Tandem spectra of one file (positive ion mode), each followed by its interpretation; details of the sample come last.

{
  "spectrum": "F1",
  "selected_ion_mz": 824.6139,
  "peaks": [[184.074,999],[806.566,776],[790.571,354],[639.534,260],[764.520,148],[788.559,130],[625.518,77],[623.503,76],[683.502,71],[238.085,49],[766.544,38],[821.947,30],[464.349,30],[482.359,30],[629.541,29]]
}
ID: Tentative composition C47H87NO8P+. Class: Glycerophospholipids. Estimated probability 0.83. It comes off at 5.6 min.
Assigned peaks: 790.571 C46H81NO7P+; 683.502 C39H72O7P+; 623.503 C34H72O7P+

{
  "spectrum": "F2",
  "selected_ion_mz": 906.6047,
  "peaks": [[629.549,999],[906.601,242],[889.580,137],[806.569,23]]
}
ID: A weak lead: PI 38:3, C47H85O13P, [M+NH4]+. Estimated probability 0.50. It comes off at 6.0 min.
Assigned peaks: 906.601 C47H89NO13P+ (precursor); 889.580 C47H86O13P+

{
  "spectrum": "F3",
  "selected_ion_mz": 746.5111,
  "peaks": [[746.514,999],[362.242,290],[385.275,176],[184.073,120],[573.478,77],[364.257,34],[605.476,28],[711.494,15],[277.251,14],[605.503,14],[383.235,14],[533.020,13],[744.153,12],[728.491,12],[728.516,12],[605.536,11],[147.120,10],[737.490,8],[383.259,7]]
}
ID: Composition C43H73NO7P+; not identified further. Class: Glycerophospholipids. Estimated probability 0.97. It comes off at 5.2 min.

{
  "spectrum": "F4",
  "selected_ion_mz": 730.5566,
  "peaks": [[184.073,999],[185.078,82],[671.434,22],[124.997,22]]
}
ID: Candidate ion formulas, none certain: C42H77NNaO7+ (score 0.12, explains 82%). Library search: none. It comes off at 6.0 min.

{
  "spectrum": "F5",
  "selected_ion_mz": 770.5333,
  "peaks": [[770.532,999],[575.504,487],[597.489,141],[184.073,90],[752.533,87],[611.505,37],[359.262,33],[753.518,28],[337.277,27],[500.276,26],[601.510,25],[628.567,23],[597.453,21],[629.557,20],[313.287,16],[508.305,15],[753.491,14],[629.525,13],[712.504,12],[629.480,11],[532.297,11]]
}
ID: A weak lead: PC 34:4;O, C42H77NO9P, [M]+. Estimated probability 0.56. It comes off at 5.2 min.
Assigned peaks: 770.532 C42H77NO9P+ (precursor); 628.567 C41H74NO3+; 575.504 C37H67O4+; 500.276 C25H43NO7P+

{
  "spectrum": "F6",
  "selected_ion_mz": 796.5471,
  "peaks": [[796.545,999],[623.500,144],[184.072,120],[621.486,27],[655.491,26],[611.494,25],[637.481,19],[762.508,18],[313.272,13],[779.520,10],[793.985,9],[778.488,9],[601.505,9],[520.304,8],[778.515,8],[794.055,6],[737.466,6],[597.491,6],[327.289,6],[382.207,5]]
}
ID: Ion C44H79NO9P+, likely [M+H]+ of C44H78NO9P; structure open. Estimated probability 0.74. It comes off at 5.3 min.
Assigned peaks: 796.545 C44H79NO9P+ (precursor); 779.520 C44H76O9P+; 762.508 C43H73NO8P+; 520.304 C25H47NO8P+; 313.272 C19H37O3+

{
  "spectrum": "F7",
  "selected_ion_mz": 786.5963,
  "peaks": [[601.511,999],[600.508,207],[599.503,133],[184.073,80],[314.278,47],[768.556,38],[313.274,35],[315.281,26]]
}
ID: Tentative composition C44H85NO8P+. Estimated probability 0.65. It comes off at 5.1 min.
Assigned peaks: 601.511 C38H67NO4+•

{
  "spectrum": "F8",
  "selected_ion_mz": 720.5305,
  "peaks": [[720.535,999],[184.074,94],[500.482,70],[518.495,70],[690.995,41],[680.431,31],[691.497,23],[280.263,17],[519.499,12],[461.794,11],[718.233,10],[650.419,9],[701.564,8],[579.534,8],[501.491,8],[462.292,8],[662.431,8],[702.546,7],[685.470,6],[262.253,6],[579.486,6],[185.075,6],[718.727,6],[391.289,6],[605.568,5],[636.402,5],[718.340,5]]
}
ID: Candidate ion formulas, none certain: C42H75NO6P+ (score 0.25, explains 62%). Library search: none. It comes off at 5.3 min.

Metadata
Organism: Mus musculus
Study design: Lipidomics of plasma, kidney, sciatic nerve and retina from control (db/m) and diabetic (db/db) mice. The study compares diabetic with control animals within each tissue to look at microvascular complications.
Run details: enos background: +/+; health: control; genotype: db/m; material: kidney
Title: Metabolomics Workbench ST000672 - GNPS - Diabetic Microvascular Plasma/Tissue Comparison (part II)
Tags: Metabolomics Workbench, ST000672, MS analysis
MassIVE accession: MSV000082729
